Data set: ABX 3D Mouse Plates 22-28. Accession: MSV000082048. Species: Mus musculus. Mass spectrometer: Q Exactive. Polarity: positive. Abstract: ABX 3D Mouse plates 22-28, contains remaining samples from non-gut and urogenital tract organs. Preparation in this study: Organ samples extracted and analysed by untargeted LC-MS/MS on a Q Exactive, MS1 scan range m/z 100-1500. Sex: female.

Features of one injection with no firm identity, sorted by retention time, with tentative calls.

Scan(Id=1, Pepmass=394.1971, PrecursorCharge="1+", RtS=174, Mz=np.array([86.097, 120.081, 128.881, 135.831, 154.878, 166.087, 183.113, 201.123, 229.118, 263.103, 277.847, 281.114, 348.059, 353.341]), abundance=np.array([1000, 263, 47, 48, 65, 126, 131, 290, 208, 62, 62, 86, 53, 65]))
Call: C19H28N3O6+; most likely C19H27N3O6 as [M+H]+. No structure assigned. (p = 0.97).
Peak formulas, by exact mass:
281.114 C13H17N2O5+
263.103 C13H15N2O4+
229.118 C10H17N2O4+
201.123 C9H17N2O3+
183.113 C9H15N2O2+
166.087 C9H12NO2+
120.081 C8H10N+
86.097 C5H12N+
Ranked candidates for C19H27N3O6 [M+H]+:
Ile-Asp-Phe, CCC(C)C(N)C(=O)NC(CC(=O)O)C(=O)NC(Cc1ccccc1)C(=O)O, p=30%
Leu-Asp-Phe, CC(C)CC(N)C(=O)NC(CC(=O)O)C(=O)NC(Cc1ccccc1)C(=O)O, p=12%
something else, p=58%

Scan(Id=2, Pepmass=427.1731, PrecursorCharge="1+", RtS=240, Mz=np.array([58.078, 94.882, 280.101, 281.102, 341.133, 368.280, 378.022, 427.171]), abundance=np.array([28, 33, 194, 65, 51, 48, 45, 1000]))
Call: Tentative composition C22H28NaO7+. Another ion of the same compound would help confirm this.

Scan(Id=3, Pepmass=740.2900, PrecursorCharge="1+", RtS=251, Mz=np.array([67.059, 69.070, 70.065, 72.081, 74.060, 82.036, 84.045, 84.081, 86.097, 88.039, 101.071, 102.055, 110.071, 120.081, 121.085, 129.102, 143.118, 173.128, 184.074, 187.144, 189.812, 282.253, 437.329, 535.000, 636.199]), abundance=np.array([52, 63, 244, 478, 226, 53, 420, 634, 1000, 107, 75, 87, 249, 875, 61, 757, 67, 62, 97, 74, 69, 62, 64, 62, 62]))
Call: Low-mass fragments fit 143.118 C7H15N2O+, 129.102 C6H13N2O+, 120.081 C8H10N+, 110.071 C5H8N3+, 102.055 C4H8NO2+, 101.071 C4H9N2O+, 88.039 C3H6NO2+, 86.097 C5H12N+, 84.081 C5H10N+, 84.045 C4H6NO+, 74.060 C3H8NO+, 72.081 C4H10N+, 70.065 C4H8N+, 69.070 C5H9+. Often a marker: 120.081 (phenylalanine immonium), 110.071 (histidine immonium), 84.081 (lysine or pipecolate immonium); isomers are possible. Formula: undetermined. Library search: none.

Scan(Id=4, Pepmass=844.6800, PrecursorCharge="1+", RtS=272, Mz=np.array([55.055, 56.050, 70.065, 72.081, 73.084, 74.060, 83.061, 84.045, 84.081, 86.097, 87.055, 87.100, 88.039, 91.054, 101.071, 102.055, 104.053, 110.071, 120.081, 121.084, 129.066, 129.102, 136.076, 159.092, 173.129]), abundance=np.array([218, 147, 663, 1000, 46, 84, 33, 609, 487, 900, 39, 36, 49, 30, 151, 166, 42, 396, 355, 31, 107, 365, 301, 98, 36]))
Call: Low-mass fragments fit 159.092 C10H11N2+, 136.076 C8H10NO+, 129.102 C6H13N2O+, 129.066 C5H9N2O2+, 120.081 C8H10N+, 110.071 C5H8N3+, 102.055 C4H8NO2+, 101.071 C4H9N2O+, 86.097 C5H12N+, 84.081 C5H10N+, 84.045 C4H6NO+, 74.060 C3H8NO+, 72.081 C4H10N+, 70.065 C4H8N+, 56.050 C3H6N+, 55.055 C4H7+. Often a marker: 136.076 (tyrosine immonium), 120.081 (phenylalanine immonium), 110.071 (histidine immonium); isomers are possible. Formula: undetermined. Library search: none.

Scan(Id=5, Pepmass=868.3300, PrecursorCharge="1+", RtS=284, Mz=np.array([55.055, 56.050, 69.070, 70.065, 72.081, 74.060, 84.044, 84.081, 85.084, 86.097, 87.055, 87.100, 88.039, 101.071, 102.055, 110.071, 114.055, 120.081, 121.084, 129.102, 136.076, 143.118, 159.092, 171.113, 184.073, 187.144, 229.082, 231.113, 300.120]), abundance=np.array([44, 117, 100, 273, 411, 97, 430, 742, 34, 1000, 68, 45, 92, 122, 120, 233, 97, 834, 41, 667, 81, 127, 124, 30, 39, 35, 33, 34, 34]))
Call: Low-mass fragments fit 159.092 C10H11N2+, 143.118 C7H15N2O+, 136.076 C8H10NO+, 129.102 C6H13N2O+, 120.081 C8H10N+, 114.055 C5H8NO2+, 110.071 C5H8N3+, 102.055 C4H8NO2+, 101.071 C4H9N2O+, 88.039 C3H6NO2+, 87.055 C3H7N2O+, 86.097 C5H12N+, 84.081 C5H10N+, 84.044 C4H6NO+, 74.060 C3H8NO+, 72.081 C4H10N+, 70.065 C4H8N+, 69.070 C5H9+, 56.050 C3H6N+. Often a marker: 120.081 (phenylalanine immonium), 110.071 (histidine immonium), 84.081 (lysine or pipecolate immonium); isomers are possible. Formula: undetermined. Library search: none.

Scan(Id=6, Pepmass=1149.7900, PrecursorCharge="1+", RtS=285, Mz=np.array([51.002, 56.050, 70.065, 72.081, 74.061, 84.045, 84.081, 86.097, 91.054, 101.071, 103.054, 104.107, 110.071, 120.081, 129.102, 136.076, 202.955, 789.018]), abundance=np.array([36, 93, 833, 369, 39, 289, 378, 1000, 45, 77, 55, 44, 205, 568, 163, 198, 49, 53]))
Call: Low-mass fragments fit 136.076 C8H10NO+, 129.102 C6H13N2O+, 120.081 C8H10N+, 110.071 C5H8N3+, 103.054 C8H7+, 101.071 C4H9N2O+, 86.097 C5H12N+, 84.081 C5H10N+, 84.045 C4H6NO+, 72.081 C4H10N+, 70.065 C4H8N+, 56.050 C3H6N+. Often a marker: 136.076 (tyrosine immonium), 120.081 (phenylalanine immonium), 110.071 (histidine immonium); isomers are possible. Formula: undetermined. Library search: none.

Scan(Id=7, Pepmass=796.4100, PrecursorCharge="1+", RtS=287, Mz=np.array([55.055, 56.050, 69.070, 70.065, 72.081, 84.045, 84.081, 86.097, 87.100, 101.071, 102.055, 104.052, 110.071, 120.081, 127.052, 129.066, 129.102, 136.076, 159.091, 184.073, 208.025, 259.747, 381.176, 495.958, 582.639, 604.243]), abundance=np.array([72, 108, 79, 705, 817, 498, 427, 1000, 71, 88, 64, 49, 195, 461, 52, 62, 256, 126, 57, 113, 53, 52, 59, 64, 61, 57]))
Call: Low-mass fragments fit 159.091 C10H11N2+, 136.076 C8H10NO+, 129.102 C6H13N2O+, 129.066 C5H9N2O2+, 120.081 C8H10N+, 110.071 C5H8N3+, 102.055 C4H8NO2+, 101.071 C4H9N2O+, 86.097 C5H12N+, 84.081 C5H10N+, 84.045 C4H6NO+, 72.081 C4H10N+, 70.065 C4H8N+, 69.070 C5H9+, 56.050 C3H6N+, 55.055 C4H7+. Often a marker: 120.081 (phenylalanine immonium), 110.071 (histidine immonium), 84.081 (lysine or pipecolate immonium); isomers are possible. Formula: undetermined. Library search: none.

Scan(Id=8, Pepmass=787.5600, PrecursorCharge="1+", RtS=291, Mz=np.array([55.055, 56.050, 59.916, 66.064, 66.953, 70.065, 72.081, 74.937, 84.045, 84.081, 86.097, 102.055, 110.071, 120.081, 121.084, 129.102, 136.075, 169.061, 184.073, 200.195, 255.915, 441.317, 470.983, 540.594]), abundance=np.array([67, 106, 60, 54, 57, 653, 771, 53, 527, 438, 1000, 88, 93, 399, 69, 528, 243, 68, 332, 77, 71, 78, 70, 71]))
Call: Low-mass fragments fit 129.102 C6H13N2O+, 120.081 C8H10N+, 110.071 C5H8N3+, 102.055 C4H8NO2+, 86.097 C5H12N+, 84.081 C5H10N+, 84.045 C4H6NO+, 72.081 C4H10N+, 70.065 C4H8N+, 56.050 C3H6N+, 55.055 C4H7+. Often a marker: 120.081 (phenylalanine immonium), 84.081 (lysine or pipecolate immonium), 84.045 (glutamate or glutamine fragment); isomers are possible. Formula: undetermined. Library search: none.

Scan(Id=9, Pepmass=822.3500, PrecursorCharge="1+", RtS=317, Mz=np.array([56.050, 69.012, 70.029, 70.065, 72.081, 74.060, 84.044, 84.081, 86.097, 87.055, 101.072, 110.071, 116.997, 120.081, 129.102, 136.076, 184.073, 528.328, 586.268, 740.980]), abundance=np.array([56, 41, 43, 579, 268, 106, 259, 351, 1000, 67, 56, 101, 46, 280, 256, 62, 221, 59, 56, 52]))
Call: Low-mass fragments fit 136.076 C8H10NO+, 129.102 C6H13N2O+, 120.081 C8H10N+, 110.071 C5H8N3+, 87.055 C3H7N2O+, 86.097 C5H12N+, 84.081 C5H10N+, 84.044 C4H6NO+, 74.060 C3H8NO+, 72.081 C4H10N+, 70.065 C4H8N+, 56.050 C3H6N+. Often a marker: 120.081 (phenylalanine immonium), 84.081 (lysine or pipecolate immonium), 84.044 (glutamate or glutamine fragment); isomers are possible. Formula: undetermined. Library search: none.

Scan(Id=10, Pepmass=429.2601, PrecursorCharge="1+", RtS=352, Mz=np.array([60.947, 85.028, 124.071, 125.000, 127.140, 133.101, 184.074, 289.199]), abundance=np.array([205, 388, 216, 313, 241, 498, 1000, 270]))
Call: Low-mass fragments fit 133.101 C10H13+, 85.028 C4H5O2+. Formula: undetermined. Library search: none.

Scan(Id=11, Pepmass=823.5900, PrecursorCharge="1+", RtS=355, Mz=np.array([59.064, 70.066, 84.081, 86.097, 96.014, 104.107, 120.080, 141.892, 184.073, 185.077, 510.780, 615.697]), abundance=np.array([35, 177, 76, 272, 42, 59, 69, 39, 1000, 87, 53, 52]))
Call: Probably PC 38:6, C46H80NO8P, as [M+NH4]+. (p = 0.79).
Peak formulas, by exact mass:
184.073 C5H15NO4P+
120.080 C8H10N+
104.107 C5H14NO+
86.097 C5H12N+
84.081 C5H10N+
70.066 C4H8N+

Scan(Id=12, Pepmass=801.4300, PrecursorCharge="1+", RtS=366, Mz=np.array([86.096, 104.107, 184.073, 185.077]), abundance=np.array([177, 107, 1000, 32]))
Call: Low-mass fragments fit 104.107 C5H14NO+, 86.096 C5H12N+. Formula: undetermined. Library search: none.

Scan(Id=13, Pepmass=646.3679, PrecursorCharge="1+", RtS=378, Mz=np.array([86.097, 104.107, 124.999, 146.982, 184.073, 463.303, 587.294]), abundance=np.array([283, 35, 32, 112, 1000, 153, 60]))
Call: Tentative composition C30H58NNaO10P+. (p = 0.65).
Peak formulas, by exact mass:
587.294 C27H49NaO10P+ loss of C3H9N
463.303 C25H44NaO6+
146.982 C2H5NaO4P+
86.097 C5H12N+

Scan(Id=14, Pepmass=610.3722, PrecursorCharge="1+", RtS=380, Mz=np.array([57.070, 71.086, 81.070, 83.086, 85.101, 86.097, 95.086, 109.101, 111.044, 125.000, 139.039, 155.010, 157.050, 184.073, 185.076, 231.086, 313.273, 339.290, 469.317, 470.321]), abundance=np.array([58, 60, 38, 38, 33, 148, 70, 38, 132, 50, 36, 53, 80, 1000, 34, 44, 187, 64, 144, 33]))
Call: C29H57NO10P+; most likely C29H56NO10P as [M+H]+. No structure assigned. Likely class: Glycerophospholipids. This scan alone may not settle the call. (p = 0.83).
Peak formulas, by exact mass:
469.317 C26H45O7+
339.290 C21H39O3+
313.273 C19H37O3+
231.086 C10H15O6+
184.073 C5H15NO4P+
157.050 C7H9O4+
155.010 C3H8O5P+
125.000 C2H6O4P+
111.044 C6H7O2+
95.086 C7H11+
86.097 C5H12N+
71.086 C5H11+
57.070 C4H9+

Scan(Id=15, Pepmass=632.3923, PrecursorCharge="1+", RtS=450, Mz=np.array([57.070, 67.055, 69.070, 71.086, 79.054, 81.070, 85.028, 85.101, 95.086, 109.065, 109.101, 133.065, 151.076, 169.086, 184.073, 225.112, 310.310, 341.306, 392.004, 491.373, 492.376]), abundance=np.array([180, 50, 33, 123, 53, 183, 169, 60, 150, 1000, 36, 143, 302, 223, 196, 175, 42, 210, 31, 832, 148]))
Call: Tentative composition C32H59NO9P+. (p = 0.69).
Peak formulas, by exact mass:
491.373 C30H51O5+
341.306 C21H41O3+
310.310 C20H40NO+
225.112 C12H17O4+
184.073 C5H15NO4P+
169.086 C9H13O3+
151.076 C9H11O2+
133.065 C9H9O+
109.065 C7H9O+
95.086 C7H11+
85.101 C6H13+
85.028 C4H5O2+
81.070 C6H9+
79.054 C6H7+
71.086 C5H11+
67.055 C5H7+
57.070 C4H9+

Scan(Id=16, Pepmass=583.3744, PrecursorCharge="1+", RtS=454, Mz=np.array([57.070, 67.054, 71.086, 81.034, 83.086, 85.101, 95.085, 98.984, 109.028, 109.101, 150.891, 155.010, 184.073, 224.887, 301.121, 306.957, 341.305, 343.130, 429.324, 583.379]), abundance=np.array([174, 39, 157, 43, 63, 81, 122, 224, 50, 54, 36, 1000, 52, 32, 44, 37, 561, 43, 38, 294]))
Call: Low-mass fragments fit 109.101 C8H13+, 95.085 C7H11+, 85.101 C6H13+, 83.086 C6H11+, 71.086 C5H11+, 57.070 C4H9+. Ranked ion formulas (unconfirmed): C32H56O7P+ (score 0.38, explains 85%). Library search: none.

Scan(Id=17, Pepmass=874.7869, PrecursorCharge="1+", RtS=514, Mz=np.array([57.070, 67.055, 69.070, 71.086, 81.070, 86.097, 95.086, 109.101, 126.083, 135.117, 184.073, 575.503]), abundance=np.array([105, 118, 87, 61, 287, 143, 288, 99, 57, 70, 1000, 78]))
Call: Low-mass fragments fit 135.117 C10H15+, 109.101 C8H13+, 95.086 C7H11+, 86.097 C5H12N+, 81.070 C6H9+, 71.086 C5H11+, 69.070 C5H9+, 67.055 C5H7+, 57.070 C4H9+. Formula: undetermined. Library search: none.

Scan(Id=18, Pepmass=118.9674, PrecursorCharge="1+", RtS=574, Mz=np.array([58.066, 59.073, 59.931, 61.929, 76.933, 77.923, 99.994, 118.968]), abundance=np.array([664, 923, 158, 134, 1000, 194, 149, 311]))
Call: Reads as inorganic or metal-containing ion. (p = 0.80)
